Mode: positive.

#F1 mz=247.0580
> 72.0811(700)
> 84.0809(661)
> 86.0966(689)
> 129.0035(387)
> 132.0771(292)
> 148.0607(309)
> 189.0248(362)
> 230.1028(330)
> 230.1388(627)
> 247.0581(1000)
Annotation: By mass alone: 148.0607 C5H10NO4+, 86.0966 C5H12N+, 84.0809 C5H10N+, 72.0811 C4H10N+. Commonly read as 86.0966 (leucine or isoleucine immonium), 84.0809 (lysine or pipecolate immonium), though other structures fit. Observed at 17 s.

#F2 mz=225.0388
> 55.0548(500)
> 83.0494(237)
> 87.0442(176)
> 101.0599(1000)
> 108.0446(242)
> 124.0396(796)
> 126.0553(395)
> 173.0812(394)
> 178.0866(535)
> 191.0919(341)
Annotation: By mass alone: 101.0599 C5H9O2+, 87.0442 C4H7O2+, 83.0494 C5H7O+, 55.0548 C4H7+. Observed at 18 s.

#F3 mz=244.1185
> 70.0655(314) <C4H8N+>
> 84.0446(451) <C4H6NO+>
> 100.0758(204) <C5H10NO+>
> 116.0709(1000) <C5H10NO2+>
> 146.0927(248)
> 152.0709(238) <C8H10NO2+>
> 226.1188(195)
> 227.1029(777)
> 228.1343(281)
> 244.1180(215) <C11H18NO5+ precursor>
Annotation: Best ion formula, uncertain: C11H18NO5+. Likely class: Carboxylic acids and derivatives. Observed at 20 s.

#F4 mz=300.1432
> 55.0548(112) <C4H7+>
> 70.0655(138) <C4H8N+>
> 101.0599(208) <C5H9O2+>
> 110.0602(84) <C6H8NO+>
> 116.0709(398) <C5H10NO2+>
> 141.0662(85)
> 173.0925(121)
> 199.1083(167)
> 200.0923(239) <C9H14NO4+>
> 300.1440(1000) <C14H22NO6+ precursor>
Annotation: Best ion formula, uncertain: C14H22NO6+. A better scan would help confirm this. Observed at 22 s.

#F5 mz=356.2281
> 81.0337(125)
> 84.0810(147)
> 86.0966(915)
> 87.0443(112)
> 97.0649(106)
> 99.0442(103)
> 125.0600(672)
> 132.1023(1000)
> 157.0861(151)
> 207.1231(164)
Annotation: Formula candidates: C15H34NO8+ (score 0.82, explains 94%). Assuming C15H34NO8+: fragments: 207.1231 C9H19O5+, 157.0861 C8H13O3+, 125.0600 C7H9O2+, 99.0442 C5H7O2+, 97.0649 C6H9O+, 87.0443 C4H7O2+, 81.0337 C5H5O+. Observed at 23 s.

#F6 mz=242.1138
> 70.0655(169) <C4H8N+>
> 101.0599(213) <C5H9O2+>
> 113.0599(162) <C6H9O2+>
> 195.1134(158)
> 206.0926(221) <C10H12N3O2+>
> 212.1033(358) <C9H14N3O3+>
> 224.0918(153)
> 224.1031(488) <C10H14N3O3+>
> 225.1236(426)
> 242.1128(1000) <C10H16N3O4+ precursor>
Annotation: Likely formula C10H15N3O4 ([M+H]+, ion C10H16N3O4+). Observed at 25 s.

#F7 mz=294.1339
> 55.0547(171) <C4H7+>
> 84.0810(174) <C5H10N+>
> 86.0966(151) <C5H12N+>
> 101.0599(301) <C5H9O2+>
> 136.0760(142) <C8H10NO+>
> 194.0817(257) <C10H12NO3+>
> 230.1389(298)
> 258.1338(231)
> 276.1448(525)
> 294.1332(1000) <C15H20NO5+ precursor>
Annotation: Best ion formula, uncertain: C15H20NO5+. Observed at 29 s.

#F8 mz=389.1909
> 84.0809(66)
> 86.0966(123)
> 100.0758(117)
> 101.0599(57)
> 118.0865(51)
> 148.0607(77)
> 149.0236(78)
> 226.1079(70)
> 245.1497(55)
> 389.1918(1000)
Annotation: By mass alone: 148.0607 C5H10NO4+, 118.0865 C5H12NO2+, 101.0599 C5H9O2+, 100.0758 C5H10NO+, 86.0966 C5H12N+, 84.0809 C5H10N+. Commonly read as 86.0966 (leucine or isoleucine immonium), 84.0809 (lysine or pipecolate immonium), though other structures fit. Observed at 30 s.

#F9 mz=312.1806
> 55.0547(105) <C4H7+>
> 85.0286(82) <C4H5O2+>
> 99.0442(126) <C5H7O2+>
> 101.0599(346) <C5H9O2+>
> 143.0706(271) <C7H11O3+>
> 212.1284(95) <C11H18NO3+>
> 213.0874(406)
> 251.1517(142) <C14H21NO3+•>
> 294.1327(95)
> 312.1803(1000) <C16H26NO5+ precursor>
Annotation: Best ion formula, uncertain: C16H26NO5+. Observed at 31 s.

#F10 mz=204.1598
> 86.0966(263) <C5H12N+>
> 100.0759(104) <C5H10NO+>
> 101.0599(128) <C5H9O2+>
> 132.1023(125) <C6H14NO2+>
> 134.0604(74)
> 158.1178(424) <C8H16NO2+>
> 162.0551(1000)
> 168.1386(66) <C10H18NO+>
> 186.1493(170) <C10H20NO2+>
> 204.1599(670) <C10H22NO3+ precursor>
Annotation: Likely formula C10H21NO3 ([M+H]+, ion C10H22NO3+). A better scan would help confirm this. Observed at 32 s.

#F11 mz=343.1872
> 70.0655(175) <C4H8N+>
> 72.0811(233) <C4H10N+>
> 116.0709(289) <C5H10NO2+>
> 118.0865(95) <C5H12NO2+>
> 120.0811(101) <C8H10N+>
> 166.0866(98) <C9H12NO2+>
> 174.1129(130) <C8H16NO3+>
> 181.0975(87) <C9H13N2O2+>
> 201.1240(114) <C9H17N2O3+>
> 343.1866(1000) <C16H27N2O6+ precursor>
Annotation: Best ion formula, uncertain: C16H27N2O6+. A better scan would help confirm this. Observed at 32 s.

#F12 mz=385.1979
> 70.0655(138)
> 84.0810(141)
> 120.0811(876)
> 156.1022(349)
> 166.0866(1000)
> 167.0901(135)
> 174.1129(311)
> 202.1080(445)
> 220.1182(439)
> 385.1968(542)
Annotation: Formula candidates: C18H29N2O7+ (score 0.24, explains 89%). By mass alone: 174.1129 C8H16NO3+, 156.1022 C8H14NO2+, 120.0811 C8H10N+, 84.0810 C5H10N+, 70.0655 C4H8N+. Commonly read as 120.0811 (phenylalanine immonium), though other structures fit. Observed at 33 s.

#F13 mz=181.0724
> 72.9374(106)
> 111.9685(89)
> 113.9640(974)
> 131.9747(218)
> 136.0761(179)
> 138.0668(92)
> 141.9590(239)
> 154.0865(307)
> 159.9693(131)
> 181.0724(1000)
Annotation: Ion formula C7H9N4O2+; adduct and structure open. Some main peaks are unassigned, so the spectrum may be mixed. Observed at 42 s.

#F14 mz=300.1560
> 82.0653(94) <C5H8N+>
> 100.0758(68) <C5H10NO+>
> 101.0599(79) <C5H9O2+>
> 107.0493(52) <C7H7O+>
> 182.0931(52) <C8H12N3O2+>
> 184.0970(80) <C9H14NO3+>
> 196.1085(107) <C9H14N3O2+>
> 214.1191(89) <C9H16N3O3+>
> 282.1458(59) <C13H20N3O4+>
> 300.1558(1000) <C13H22N3O5+ precursor>
Annotation: Best ion formula, uncertain: C13H22N3O5+. A better scan would help confirm this. Observed at 44 s.

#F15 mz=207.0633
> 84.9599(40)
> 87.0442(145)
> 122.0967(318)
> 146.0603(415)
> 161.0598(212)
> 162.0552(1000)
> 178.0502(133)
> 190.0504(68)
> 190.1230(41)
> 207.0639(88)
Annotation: Best ion formula, uncertain: C9H12NaO4+. This ion alone may not settle the call. Some main peaks are unassigned, so the spectrum may be mixed. Observed at 54 s.

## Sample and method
Species: Homo sapiens
Acquired on: Q Exactive
Study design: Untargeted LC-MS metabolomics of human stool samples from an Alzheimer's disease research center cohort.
This injection: material: stool
Data set: U19 Stanford ADRC Samples
